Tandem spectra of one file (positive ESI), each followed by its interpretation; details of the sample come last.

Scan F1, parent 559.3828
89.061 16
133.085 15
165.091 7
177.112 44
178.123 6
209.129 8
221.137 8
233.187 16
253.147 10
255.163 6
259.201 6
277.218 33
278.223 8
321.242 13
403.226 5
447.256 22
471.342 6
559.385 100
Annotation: Ion formula probably C30H55O9+. Likely class: Phenol ethers. It comes off at 366 s.
Chance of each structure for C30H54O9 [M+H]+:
  Anapoe-X-114, CC(C)(C)CC(C)(C)c1ccc(OCCOCCOCCOCCOCCOCCOCCOCCO)cc1 15%
  CCCCCCCCc1ccc(OCCOCCOCCOCCOCCOCCOCCOCCO)cc1 13%
  CCCCCCCCCCc1ccc(OC(O)COCCOCCOCCOCCOCCOCCO)cc1 5%
  not listed 67%

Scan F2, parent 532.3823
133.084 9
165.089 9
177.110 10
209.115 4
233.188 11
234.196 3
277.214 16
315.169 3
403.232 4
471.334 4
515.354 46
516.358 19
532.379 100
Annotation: Assigned ions: 515.354 C28H51O8+, 277.214 C18H29O2+. Likely CC(C)(C)CC(C)(C)c1ccc(OCCOCCOCCOCCOCCOCCOCCO)cc1 (C28H50O8, [M+NH4]+). It comes off at 366 s.
Chance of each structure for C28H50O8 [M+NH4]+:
  CC(C)(C)CC(C)(C)c1ccc(OCCOCCOCCOCCOCCOCCOCCO)cc1 74%
  CCCCCC(C)(C)c1ccc(OCCOCCOCCOCCOCCOCCOCCO)cc1 4%
  not listed 22%

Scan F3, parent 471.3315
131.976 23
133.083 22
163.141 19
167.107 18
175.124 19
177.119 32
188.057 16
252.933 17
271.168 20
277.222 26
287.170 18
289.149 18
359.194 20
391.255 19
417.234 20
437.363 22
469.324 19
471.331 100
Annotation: The ion is C26H47O7+. A better scan would help confirm this. Some main peaks are unassigned, so the spectrum may be mixed. It comes off at 368 s.

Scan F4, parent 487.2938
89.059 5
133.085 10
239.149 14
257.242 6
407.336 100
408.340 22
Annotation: Peaks explained: 407.336 C22H47O6+, 239.149 C10H23O6+, 133.085 C6H13O3+, 89.059 C4H9O2+. [M+H]+ of C22H46O9S; probably C12-alkyl-5-ethoxy-sulfate, CCCCCCCCCCCCOCCOCCOCCOCCOCCOS(=O)(=O)O or a near isomer. It comes off at 369 s.
Chance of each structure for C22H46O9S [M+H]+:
  C12-alkyl-5-ethoxy-sulfate, CCCCCCCCCCCCOCCOCCOCCOCCOCCOS(=O)(=O)O 76%
  not listed 24%

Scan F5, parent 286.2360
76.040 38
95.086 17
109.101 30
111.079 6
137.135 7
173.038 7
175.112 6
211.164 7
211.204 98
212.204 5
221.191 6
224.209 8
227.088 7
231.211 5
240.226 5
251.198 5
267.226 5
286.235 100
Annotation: Main product ions: 211.204 C14H27O+, 109.101 C8H13+, 76.040 C2H6NO2+. [M+H]+ of C16H31NO3; probably Gly-C14:0, CCCCCCCCCCCCCC(=O)NCC(=O)O or a near isomer. Likely class: Carboxylic acids and derivatives. It comes off at 369 s.
Chance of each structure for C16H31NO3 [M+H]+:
  Gly-C14:0, CCCCCCCCCCCCCC(=O)NCC(=O)O 82%
  not listed 18%

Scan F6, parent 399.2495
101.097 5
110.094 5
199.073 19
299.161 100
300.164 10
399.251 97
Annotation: Main product ions: 299.161 C12H28O6P+, 199.073 C6H16O5P+, 101.097 C6H13O+. [M+H]+ of C18H39O7P; a weak lead is Tri(butoxyethyl)phosphate, CCCCOCCOP(=O)(OCCOCCCC)OCCOCCCC or something close to it. It comes off at 371 s.
Chance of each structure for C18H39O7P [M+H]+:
  Tri(butoxyethyl)phosphate, CCCCOCCOP(=O)(OCCOCCCC)OCCOCCCC 57%
  tris[1-(2-methylpropoxy)ethyl] phosphate, CC(C)COC(C)OP(=O)(OC(C)OCC(C)C)OC(C)OCC(C)C 9%
  tris(1-propoxypropyl) phosphate, CCCOC(CC)OP(=O)(OC(CC)OCCC)OC(CC)OCCC 6%
  not listed 28%

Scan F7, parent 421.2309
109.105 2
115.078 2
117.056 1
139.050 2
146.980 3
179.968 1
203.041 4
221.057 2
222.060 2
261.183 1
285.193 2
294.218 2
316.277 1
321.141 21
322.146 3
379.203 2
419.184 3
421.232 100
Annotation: Fragment formulas: 321.141 C12H27NaO6P+, 146.980 C2H5NaO4P+, 117.056 C5H9O3+. Tentatively Tri(butoxyethyl)phosphate, CCCCOCCOP(=O)(OCCOCCCC)OCCOCCCC (C18H39O7P, [M+Na]+). It comes off at 372 s.
Chance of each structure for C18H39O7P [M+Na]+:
  Tri(butoxyethyl)phosphate, CCCCOCCOP(=O)(OCCOCCCC)OCCOCCCC 68%
  not listed 32%

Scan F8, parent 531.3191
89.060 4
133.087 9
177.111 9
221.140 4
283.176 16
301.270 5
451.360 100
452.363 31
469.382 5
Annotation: Likely formula C24H50O10S ([M+H]+, ion C24H51O10S+). A better scan would help confirm this. It comes off at 372 s.
Chance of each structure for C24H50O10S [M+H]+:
  CCCCCCCCCCCCOCCOCCOCCOCCOCCOCCOS(=O)(=O)O 24%
  not listed 76%

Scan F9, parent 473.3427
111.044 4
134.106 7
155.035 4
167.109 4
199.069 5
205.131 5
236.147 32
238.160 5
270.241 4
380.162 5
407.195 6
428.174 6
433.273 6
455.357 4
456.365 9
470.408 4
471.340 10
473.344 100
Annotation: Ion formula probably C26H49O7+. A better scan would help confirm this. It comes off at 374 s.

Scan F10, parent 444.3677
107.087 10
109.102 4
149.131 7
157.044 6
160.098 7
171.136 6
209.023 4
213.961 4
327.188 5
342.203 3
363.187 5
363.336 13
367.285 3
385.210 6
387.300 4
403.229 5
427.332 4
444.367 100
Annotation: Ion formula probably C25H50NO5+. A better scan would help confirm this. It comes off at 374 s.

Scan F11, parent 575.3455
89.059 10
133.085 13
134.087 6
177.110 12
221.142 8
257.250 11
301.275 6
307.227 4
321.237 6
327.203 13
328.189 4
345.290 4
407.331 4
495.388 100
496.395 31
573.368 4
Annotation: Ion formula probably C26H55O11S+. A better scan would help confirm this. It comes off at 375 s.
Chance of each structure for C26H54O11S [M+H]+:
  CCCCCCCCCCCCOCCOCCOCCOCCOCCOCCOCCOS(=O)(=O)O 24%
  not listed 76%

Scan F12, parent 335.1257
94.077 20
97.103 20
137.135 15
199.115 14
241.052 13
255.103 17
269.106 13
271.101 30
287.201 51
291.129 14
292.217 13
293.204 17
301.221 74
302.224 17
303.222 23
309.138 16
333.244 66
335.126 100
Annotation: The ion is C19H20NaO4+. This ion alone may not settle the call. Some main peaks are unassigned, so the spectrum may be mixed. It comes off at 377 s.

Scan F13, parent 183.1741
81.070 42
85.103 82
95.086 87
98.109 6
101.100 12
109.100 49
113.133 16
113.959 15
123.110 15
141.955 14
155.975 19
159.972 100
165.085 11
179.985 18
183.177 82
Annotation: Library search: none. Formula: undetermined. Low-mass fragments fit 113.133 C8H17+, 95.086 C7H11+, 81.070 C6H9+. It comes off at 378 s.

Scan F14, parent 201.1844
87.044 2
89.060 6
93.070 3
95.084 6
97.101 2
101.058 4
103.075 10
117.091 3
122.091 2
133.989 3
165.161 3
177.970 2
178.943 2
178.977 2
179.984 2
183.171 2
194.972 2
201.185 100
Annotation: Fragments: 117.091 C6H13O2+, 103.075 C5H11O2+, 101.058 C5H9O2+, 95.084 C7H11+, 93.070 C7H9+, 87.044 C4H7O2+. Likely formula C12H24O2 ([M+H]+, ion C12H25O2+). It comes off at 379 s.
Chance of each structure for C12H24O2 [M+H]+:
  Methyl undecanoate, CCCCCCCCCCC(=O)OC 21%
  Decyl acetate, CCCCCCCCCCOC(C)=O 15%
  not listed 64%

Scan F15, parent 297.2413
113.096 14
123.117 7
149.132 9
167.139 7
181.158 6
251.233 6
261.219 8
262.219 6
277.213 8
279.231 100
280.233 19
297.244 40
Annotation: Fragment formulas: 279.231 C18H31O2+, 113.096 C7H13O+. Likely formula C18H32O3 ([M+H]+, ion C18H33O3+). It comes off at 381 s.

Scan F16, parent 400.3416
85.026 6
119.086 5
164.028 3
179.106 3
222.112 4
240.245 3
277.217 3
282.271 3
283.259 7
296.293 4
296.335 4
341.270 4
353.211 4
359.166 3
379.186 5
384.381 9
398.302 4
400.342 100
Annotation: Fragments: 341.270 C20H37O4+, 296.293 C19H38NO+, 179.106 C11H15O2+, 119.086 C9H11+. Ion formula probably C23H46NO4+. It comes off at 381 s.

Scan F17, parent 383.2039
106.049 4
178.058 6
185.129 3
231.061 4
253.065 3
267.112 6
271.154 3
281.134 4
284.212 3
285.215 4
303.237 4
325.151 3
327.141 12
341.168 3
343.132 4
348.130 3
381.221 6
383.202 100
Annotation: Ion formula probably C18H32NaO7+. A better scan would help confirm this. It comes off at 381 s.

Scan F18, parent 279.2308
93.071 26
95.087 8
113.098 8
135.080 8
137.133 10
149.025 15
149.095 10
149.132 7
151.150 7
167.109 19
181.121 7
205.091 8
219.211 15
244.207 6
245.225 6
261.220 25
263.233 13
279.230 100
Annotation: Assigned ions: 261.220 C18H29O+, 219.211 C16H27+, 137.133 C10H17+, 93.071 C7H9+. The ion is C18H31O2+. It comes off at 382 s.

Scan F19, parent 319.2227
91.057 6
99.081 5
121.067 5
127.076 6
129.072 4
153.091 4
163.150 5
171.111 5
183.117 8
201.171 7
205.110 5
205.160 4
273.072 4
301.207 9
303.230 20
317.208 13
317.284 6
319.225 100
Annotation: Ion formula probably C18H32NaO3+. A better scan would help confirm this. It comes off at 382 s.

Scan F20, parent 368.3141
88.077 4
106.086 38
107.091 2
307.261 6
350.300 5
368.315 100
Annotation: Peaks explained: 307.261 C20H35O2+, 106.086 C4H12NO2+. A weak lead: FA 18:2 amide of diethanolamine, C22H41NO3, [M+H]+. It comes off at 383 s.

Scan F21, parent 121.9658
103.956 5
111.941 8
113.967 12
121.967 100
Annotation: Reads as inorganic or metal-containing ion. A better scan would help confirm this. It comes off at 386 s.

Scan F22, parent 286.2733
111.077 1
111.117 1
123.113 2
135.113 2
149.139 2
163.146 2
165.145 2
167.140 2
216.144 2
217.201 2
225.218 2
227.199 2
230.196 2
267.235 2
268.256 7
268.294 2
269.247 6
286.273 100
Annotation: Ion formula probably C17H36NO2+. It comes off at 386 s.

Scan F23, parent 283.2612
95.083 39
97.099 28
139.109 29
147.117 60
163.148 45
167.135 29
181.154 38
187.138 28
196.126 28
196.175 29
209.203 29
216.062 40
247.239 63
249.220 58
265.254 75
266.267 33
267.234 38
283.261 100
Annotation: Assigned ions: 249.220 C17H29O+, 147.117 C11H15+. Ion formula probably C18H35O2+. Some main peaks are unassigned, so the spectrum may be mixed. It comes off at 388 s.

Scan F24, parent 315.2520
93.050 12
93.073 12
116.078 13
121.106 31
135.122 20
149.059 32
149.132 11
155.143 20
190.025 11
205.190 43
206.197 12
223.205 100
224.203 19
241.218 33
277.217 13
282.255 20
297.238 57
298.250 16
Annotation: The ion is C18H35O4+. A better scan would help confirm this. It comes off at 388 s.

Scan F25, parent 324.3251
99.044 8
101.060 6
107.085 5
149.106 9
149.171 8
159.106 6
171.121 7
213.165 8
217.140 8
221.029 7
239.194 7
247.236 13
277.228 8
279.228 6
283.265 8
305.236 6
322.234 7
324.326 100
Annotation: Ion formula probably C21H42NO+. A better scan would help confirm this. It comes off at 388 s.

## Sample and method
Organism: Homo sapiens
Instrument: maXis
Preparation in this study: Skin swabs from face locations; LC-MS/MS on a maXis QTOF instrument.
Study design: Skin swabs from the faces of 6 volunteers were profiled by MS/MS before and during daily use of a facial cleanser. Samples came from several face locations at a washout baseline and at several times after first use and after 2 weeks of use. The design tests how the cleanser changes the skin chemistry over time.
Material: facial skin swab
Time: day 14, 84 hours after use
Treatment: Colgate facial cleanser
Dataset: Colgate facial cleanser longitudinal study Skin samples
